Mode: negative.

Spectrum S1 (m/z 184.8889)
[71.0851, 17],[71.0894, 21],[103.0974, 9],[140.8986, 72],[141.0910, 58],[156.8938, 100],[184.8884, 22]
Likely inorganic or metal-containing ion. A better scan would help confirm this. It comes off at 19.1 min. Collision energy 21.5.

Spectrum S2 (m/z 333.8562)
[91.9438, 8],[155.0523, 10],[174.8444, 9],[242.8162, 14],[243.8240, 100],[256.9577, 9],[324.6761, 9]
Likely inorganic or metal-containing ion. It comes off at 19.3 min. Collision energy 21.5.

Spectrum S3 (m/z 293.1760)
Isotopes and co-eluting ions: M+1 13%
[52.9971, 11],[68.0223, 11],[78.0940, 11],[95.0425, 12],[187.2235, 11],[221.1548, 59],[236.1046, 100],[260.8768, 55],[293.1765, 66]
C17H25O4-; most likely C17H26O4 as [M-H]-. No structure assigned. A better scan would help confirm this. It comes off at 19.5 min. Collision energy 21.5.

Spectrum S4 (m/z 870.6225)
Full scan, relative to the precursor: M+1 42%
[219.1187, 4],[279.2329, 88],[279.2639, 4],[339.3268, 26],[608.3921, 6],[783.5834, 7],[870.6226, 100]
Likely the lipid PS 42:2 (C48H90NO10P, [M-H]-). It comes off at 19.6 min. Collision energy 21.5.

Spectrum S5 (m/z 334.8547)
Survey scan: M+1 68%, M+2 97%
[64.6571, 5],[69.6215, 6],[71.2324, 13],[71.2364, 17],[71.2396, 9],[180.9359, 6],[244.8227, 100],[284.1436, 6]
Likely inorganic or metal-containing ion. A better scan would help confirm this. It comes off at 19.9 min. Collision energy 21.5.

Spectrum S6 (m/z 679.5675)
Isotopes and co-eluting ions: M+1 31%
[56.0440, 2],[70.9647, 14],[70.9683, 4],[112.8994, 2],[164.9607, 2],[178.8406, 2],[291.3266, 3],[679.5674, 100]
Likely inorganic or metal-containing ion. It comes off at 20.0 min. Collision energy 21.5.

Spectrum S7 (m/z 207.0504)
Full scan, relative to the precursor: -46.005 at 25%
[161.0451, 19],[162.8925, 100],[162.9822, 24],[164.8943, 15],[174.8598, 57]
Likely inorganic or metal-containing ion. It comes off at 20.1 min. Collision energy 21.5.

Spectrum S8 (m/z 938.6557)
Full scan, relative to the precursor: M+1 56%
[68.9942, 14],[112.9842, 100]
Ion formula probably C50H93NNaO13-. This ion alone may not settle the call. It comes off at 20.2 min. Collision energy 21.5.

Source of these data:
Organism: Solanum lycopersicum
Acquired on: Thermo Q Exactive Plus Orbitrap
Strain: Moneymaker
Extract: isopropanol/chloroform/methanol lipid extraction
Material: roots
Method: C30 reversed phase, negative mode
Treatment: control (no waterlogging)
This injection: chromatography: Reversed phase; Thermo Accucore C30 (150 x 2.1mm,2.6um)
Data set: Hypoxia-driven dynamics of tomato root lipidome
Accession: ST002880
